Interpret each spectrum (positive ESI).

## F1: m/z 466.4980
466.497 100 C31H64NO+ (precursor)
284.050 5
242.248 14 C15H32NO+
223.153 14
125.879 5
71.086 7 C5H11+
57.071 12 C4H9+
ID: Ion formula probably C31H64NO+. (p = 0.51). Elutes at 436 s.

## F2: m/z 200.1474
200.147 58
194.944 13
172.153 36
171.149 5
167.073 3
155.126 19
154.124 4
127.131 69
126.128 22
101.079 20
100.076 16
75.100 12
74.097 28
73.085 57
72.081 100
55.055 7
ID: Precursor loses CO to 172.153, CH3NO to 155.126. Low-mass fragments fit 126.128 C8H16N+, 72.081 C4H10N+. No confident formula. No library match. Elutes at 102 s.

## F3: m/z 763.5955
650.766 4
549.488 100 C35H65O4+
303.329 13
290.260 5
280.262 5
239.236 7
178.901 4
149.131 4
137.132 5 C10H17+
135.117 6 C10H15+
123.117 10 C9H15+
121.101 8 C9H13+
109.102 10 C8H13+
97.101 11 C7H13+
95.086 20 C7H11+
85.102 9 C6H13+
83.086 15 C6H11+
81.070 23 C6H9+
79.055 6 C6H7+
71.086 15 C5H11+
69.070 13 C5H9+
67.055 14 C5H7+
61.053 6
57.070 23 C4H9+
55.055 9 C4H7+
ID: Tentatively the lipid PE 36:1 (C41H80NO8P, [M+NH4]+). (p = 0.67). Elutes at 484 s.

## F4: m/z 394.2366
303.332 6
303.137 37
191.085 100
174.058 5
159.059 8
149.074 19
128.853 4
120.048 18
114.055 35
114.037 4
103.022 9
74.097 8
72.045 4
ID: Formula candidates: C17H36N3O5S+ 0.75. Top candidate: [M+H]+ of C17H35N3O5S. If C17H36N3O5S+: fragments: 174.058 C7H12NO2S+, 159.059 C6H11N2OS+, 149.074 C5H13N2OS+, 120.048 C4H10NOS+, 114.055 C5H8NO2+, 114.037 C5H8NS+, 103.022 C4H7OS+, 74.097 C4H12N+. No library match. Elutes at 100 s.

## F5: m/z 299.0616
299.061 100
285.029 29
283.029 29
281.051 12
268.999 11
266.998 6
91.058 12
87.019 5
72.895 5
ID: Reads as metal adduct ion. (p = 0.52). Elutes at 126 s.

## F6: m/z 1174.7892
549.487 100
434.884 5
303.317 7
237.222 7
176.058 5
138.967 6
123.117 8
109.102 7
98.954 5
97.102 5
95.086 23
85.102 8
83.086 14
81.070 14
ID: Low-mass fragments fit 123.117 C9H15+, 109.102 C8H13+, 97.102 C7H13+, 95.086 C7H11+, 85.102 C6H13+, 83.086 C6H11+, 81.070 C6H9+. No confident formula. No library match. Elutes at 351 s.

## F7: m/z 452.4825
452.482 100 C30H62NO+ (precursor)
346.930 3
303.346 3
256.263 13 C16H34NO+ loss of C14H28
228.232 7 C14H30NO+
223.168 5
210.756 3
85.101 4 C6H13+
71.086 14 C5H11+
70.065 4 C4H8N+
69.070 3 C5H9+
58.983 3
57.071 17 C4H9+
ID: Ion C30H62NO+, likely [M+H]+ of C30H61NO; structure open. (p = 0.89). Elutes at 408 s.
Candidates for C30H61NO [M+H]+, with the chance of each: N,N-di(tetradecyl)acetamide, CCCCCCCCCCCCCCN(CCCCCCCCCCCCCC)C(C)=O (7%) | N-pentadecyl-N-tetradecylformamide, CCCCCCCCCCCCCCCN(C=O)CCCCCCCCCCCCCC (4%) | N-tetradecylhexadecanamide, CCCCCCCCCCCCCCCC(=O)NCCCCCCCCCCCCCC (4%) | none of these (85%)

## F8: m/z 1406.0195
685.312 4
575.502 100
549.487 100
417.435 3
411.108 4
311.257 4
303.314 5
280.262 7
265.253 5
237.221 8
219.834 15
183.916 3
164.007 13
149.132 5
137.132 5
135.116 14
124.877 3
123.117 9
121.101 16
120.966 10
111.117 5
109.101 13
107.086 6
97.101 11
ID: Low-mass fragments fit 123.117 C9H15+, 121.101 C9H13+, 109.101 C8H13+, 107.086 C8H11+, 97.101 C7H13+. No confident formula. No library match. Elutes at 481 s.

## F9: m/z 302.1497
302.149 26 C16H20N3O3+ (precursor)
284.139 100 C16H18N3O2+ loss of H2O
274.154 7
256.144 37 C15H18N3O+ loss of CH2O2
229.134 30 C14H17N2O+ loss of C2H3NO2
190.018 7
185.070 12
175.086 76 C10H11N2O+ loss of C6H9NO2
169.097 21 C8H13N2O2+ loss of C8H7NO
158.060 30 C10H8NO+ loss of C6H12N2O2
157.097 43 C7H13N2O2+ loss of C9H7NO
157.076 54 C10H9N2+ loss of C6H11NO3
146.060 31 C9H8NO+ loss of C7H12N2O2
141.103 30 C7H13N2O+ loss of C9H7NO2
134.060 11 C8H8NO+ loss of C8H12N2O2
130.065 28 C9H8N+ loss of C7H12N2O3
120.080 6 C8H10N+ loss of C8H10N2O3
113.107 11 C6H13N2+ loss of C10H7NO3
72.081 28 C4H10N+
ID: Tentatively CC(C)C1NC(=O)C2CC3(O)c4ccccc4NC3N2C1=O or a related isomer (C16H19N3O3, [M+H]+). (p = 0.60). Elutes at 114 s.
Candidates for C16H19N3O3 [M+H]+, with the chance of each: CC(C)C1NC(=O)C2CC3(O)c4ccccc4NC3N2C1=O (60%) | none of these (40%)

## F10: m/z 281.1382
266.999 24
223.163 5
160.018 2
151.075 2
133.065 100 C9H9O+ loss of C6H12O4
133.032 2
113.060 4
105.070 2
91.058 13
83.985 2
83.049 4
73.047 7
69.944 2
69.034 4
67.055 2
54.018 2
ID: Ion C15H21O5+, likely [M+H]+ of C15H20O5; structure open. Class: Benzene and substituted derivatives. (p = 0.90). Elutes at 321 s.

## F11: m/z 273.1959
273.196 100 C17H25N2O+ (precursor)
227.965 6
222.773 6
222.753 8
153.138 55 C9H17N2+ loss of C8H8O
138.162 5
121.065 57 C8H9O+ loss of C9H16N2
74.946 5
74.097 8 C4H12N+ loss of C13H13NO
ID: Ion C17H25N2O+, likely [M+H]+ of C17H24N2O; structure open. (p = 0.82). Elutes at 134 s.

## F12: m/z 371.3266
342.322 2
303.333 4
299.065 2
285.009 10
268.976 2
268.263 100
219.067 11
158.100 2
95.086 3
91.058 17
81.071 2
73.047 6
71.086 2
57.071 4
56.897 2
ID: Formula candidates: C21H43N2O3+ 0.35. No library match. Elutes at 286 s.

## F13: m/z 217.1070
217.107 36 C10H17O5+ (precursor)
177.157 7
173.081 52 C8H13O4+ loss of C2H4O
155.070 100 C8H11O3+ loss of C2H6O2
129.054 16 C6H9O3+ loss of C4H8O2
127.075 6 C7H11O2+ loss of C3H6O3
111.044 63 C6H7O2+ loss of C4H10O3
101.060 13 C5H9O2+ loss of C5H8O3
98.060 6
89.060 11 C4H9O2+ loss of C6H8O3
83.049 24 C5H7O+ loss of C5H10O4
55.055 13 C4H7+ loss of C6H10O5
ID: [M+H]+ of C10H16O5; best candidate, uncertain: Lactone G (AA-DEG), O=C1CCCCC(=O)OCCOCCO1. (p = 0.61). Elutes at 117 s.
Candidates for C10H16O5 [M+H]+, with the chance of each: Lactone G (AA-DEG), O=C1CCCCC(=O)OCCOCCO1 (61%) | none of these (39%)

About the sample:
Sample origin: Pseudomonas donghuensis
Acquired on: Q Exactive HF
Sample metadata: strain: SVBP6
Data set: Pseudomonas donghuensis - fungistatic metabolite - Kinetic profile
Keywords: Natural compounds, rhizobacteria, Membrane protein
MassIVE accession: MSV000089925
